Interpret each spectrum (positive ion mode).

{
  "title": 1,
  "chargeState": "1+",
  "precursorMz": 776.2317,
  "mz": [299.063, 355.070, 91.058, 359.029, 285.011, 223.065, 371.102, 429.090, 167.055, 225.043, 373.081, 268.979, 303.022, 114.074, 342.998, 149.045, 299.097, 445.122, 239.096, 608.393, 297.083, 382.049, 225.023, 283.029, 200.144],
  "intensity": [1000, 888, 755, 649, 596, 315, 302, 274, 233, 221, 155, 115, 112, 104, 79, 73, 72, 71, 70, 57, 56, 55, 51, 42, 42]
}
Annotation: Likely siloxane background ion. (p = 0.95). RT = 12.8 min

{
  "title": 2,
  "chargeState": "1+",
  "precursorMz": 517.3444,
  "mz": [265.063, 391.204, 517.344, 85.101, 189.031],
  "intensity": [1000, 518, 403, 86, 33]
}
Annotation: Main product ions: 391.204 C22H32O4P+, 265.063 C13H14O4P+, 85.101 C6H13+. Best ion formula, uncertain: C31H50O4P+. Likely class: Organic phosphoric acids and derivatives. (p = 0.88). RT = 12.8 min

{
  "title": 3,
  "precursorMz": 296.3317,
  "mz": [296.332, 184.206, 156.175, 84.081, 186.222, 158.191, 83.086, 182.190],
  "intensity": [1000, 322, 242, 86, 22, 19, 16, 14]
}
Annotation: Fragments: 184.206 C12H26N+, 156.175 C10H22N+, 84.081 C5H10N+. C20H42N+; most likely C20H42N as [M]+. No structure assigned. (p = 0.78). RT = 12.8 min

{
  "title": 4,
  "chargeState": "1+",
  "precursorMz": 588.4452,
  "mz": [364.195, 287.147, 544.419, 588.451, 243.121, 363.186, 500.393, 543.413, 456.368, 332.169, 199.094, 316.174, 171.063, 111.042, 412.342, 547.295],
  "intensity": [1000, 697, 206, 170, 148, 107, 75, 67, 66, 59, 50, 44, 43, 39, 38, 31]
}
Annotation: Tentative formulas, best first: C30H63NNaO8+ (90% of fragment height). RT = 12.8 min

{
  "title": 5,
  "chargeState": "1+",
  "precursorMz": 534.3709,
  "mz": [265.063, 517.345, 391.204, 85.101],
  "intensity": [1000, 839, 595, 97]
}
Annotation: Precursor loses NH3 to 517.345. Assigned ions: 517.345 C31H50O4P+, 391.204 C22H32O4P+, 265.063 C13H14O4P+, 85.101 C6H13+. Best ion formula, uncertain: C31H53NO4P+. Likely class: Organic phosphoric acids and derivatives. (p = 0.68). RT = 12.8 min

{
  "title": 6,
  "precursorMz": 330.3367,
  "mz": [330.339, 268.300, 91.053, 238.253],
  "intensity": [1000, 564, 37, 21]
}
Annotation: Ion formula C20H44NO2+; adduct and structure open. A better scan would help confirm this. (p = 0.97). RT = 12.9 min

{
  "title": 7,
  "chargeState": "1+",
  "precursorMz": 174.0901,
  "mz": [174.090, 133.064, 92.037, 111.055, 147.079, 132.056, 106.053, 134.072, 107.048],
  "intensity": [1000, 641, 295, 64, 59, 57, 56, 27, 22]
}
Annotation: Fragments with one fitting formula: 132.056 C7H6N3+. RT = 12.9 min

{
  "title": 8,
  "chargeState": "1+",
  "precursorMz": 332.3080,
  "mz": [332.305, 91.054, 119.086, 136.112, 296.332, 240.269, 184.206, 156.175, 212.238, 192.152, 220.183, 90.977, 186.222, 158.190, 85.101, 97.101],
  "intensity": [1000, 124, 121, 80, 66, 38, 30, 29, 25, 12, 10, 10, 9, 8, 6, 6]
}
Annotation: Precursor loses HCl to 296.332. Fragments with one fitting formula: 136.112 C9H14N+, 119.086 C9H11+, 91.054 C7H7+. Possible markers: 91.054 (benzyl or tropylium). Tentative formulas, best first: C20H43ClN+ (96% of fragment height). RT = 12.9 min

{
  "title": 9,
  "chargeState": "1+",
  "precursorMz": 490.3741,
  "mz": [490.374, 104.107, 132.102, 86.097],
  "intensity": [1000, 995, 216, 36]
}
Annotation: Fragments: 132.102 C6H14NO2+, 104.107 C5H14NO+. Likely LDGCC 16:0, CCCCCCCCCCCCCCCC(=O)OCC(O)COC(OCC[N+](C)(C)C)C(=O)[O-] or a close isomer (C26H51NO7, [M+H]+). (p = 0.84). RT = 12.9 min.
Structure candidates for C26H51NO7 [M+H]+, most likely first: LDGCC 16:0, CCCCCCCCCCCCCCCC(=O)OCC(O)COC(OCC[N+](C)(C)C)C(=O)[O-]: 0.84; other: 0.16

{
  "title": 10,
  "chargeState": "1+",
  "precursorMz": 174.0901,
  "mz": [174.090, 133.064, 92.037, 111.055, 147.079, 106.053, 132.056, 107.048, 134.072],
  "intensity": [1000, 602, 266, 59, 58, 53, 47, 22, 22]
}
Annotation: Fragments with one fitting formula: 132.056 C7H6N3+. RT = 13.0 min

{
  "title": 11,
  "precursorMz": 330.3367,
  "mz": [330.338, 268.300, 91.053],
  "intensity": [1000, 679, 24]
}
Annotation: C20H44NO2+; most likely C20H43NO2 as [M+H]+. No structure assigned. (p = 0.82). RT = 13.0 min

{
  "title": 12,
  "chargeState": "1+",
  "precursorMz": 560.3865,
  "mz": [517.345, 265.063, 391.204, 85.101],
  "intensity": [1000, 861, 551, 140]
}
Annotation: Fragments with one fitting formula: 85.101 C6H13+. Tentative formulas, best first: C33H55NO4P+ (100% of fragment height). RT = 13.0 min

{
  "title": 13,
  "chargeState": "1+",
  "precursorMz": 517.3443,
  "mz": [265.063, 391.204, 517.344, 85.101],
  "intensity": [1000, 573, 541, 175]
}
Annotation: Assigned ions: 391.204 C22H32O4P+, 265.063 C13H14O4P+, 85.101 C6H13+. Best ion formula, uncertain: C31H50O4P+. Likely class: Organic phosphoric acids and derivatives. (p = 0.88). RT = 13.0 min

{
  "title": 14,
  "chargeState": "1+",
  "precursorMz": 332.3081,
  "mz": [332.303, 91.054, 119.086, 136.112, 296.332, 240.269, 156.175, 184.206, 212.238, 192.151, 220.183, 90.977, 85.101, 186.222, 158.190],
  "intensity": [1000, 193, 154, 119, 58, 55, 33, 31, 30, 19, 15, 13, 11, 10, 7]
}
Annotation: Precursor loses HCl to 296.332. Fragments with one fitting formula: 136.112 C9H14N+, 119.086 C9H11+, 91.054 C7H7+. Possible markers: 91.054 (benzyl or tropylium). Tentative formulas, best first: C20H43ClN+ (96% of fragment height). RT = 13.0 min

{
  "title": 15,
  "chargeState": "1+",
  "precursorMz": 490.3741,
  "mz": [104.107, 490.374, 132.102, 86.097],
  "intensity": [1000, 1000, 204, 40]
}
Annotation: Assigned ions: 132.102 C6H14NO2+, 104.107 C5H14NO+. Likely LDGCC 16:0, CCCCCCCCCCCCCCCC(=O)OCC(O)COC(OCC[N+](C)(C)C)C(=O)[O-] or a close isomer (C26H51NO7, [M+H]+). (p = 0.84). RT = 13.0 min.
Structure candidates for C26H51NO7 [M+H]+, most likely first: LDGCC 16:0, CCCCCCCCCCCCCCCC(=O)OCC(O)COC(OCC[N+](C)(C)C)C(=O)[O-]: 0.84; other: 0.16

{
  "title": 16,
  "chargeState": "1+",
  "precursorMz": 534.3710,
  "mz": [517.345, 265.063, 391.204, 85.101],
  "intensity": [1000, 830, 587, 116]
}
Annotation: Precursor loses NH3 to 517.345. Peaks explained: 517.345 C31H50O4P+, 391.204 C22H32O4P+, 265.063 C13H14O4P+, 85.101 C6H13+. Best ion formula, uncertain: C31H53NO4P+. Likely class: Organic phosphoric acids and derivatives. (p = 0.68). RT = 13.1 min

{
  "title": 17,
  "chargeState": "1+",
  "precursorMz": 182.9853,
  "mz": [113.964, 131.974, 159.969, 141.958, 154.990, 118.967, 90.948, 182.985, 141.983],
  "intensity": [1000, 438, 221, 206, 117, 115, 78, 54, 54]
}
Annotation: Likely inorganic or metal-containing ion. (p = 0.80). RT = 13.1 min

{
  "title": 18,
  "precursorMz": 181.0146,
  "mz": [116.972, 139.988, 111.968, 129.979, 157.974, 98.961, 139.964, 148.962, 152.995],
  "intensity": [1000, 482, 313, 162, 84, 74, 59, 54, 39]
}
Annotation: Likely inorganic or metal-containing ion. (p = 0.80). RT = 13.1 min

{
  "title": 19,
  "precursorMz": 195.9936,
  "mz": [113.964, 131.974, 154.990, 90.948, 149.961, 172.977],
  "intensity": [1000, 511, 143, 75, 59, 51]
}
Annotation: Likely inorganic or metal-containing ion. (p = 0.80). RT = 13.1 min

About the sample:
Source given for the study: environmental samples
MS platform: Q Exactive
Study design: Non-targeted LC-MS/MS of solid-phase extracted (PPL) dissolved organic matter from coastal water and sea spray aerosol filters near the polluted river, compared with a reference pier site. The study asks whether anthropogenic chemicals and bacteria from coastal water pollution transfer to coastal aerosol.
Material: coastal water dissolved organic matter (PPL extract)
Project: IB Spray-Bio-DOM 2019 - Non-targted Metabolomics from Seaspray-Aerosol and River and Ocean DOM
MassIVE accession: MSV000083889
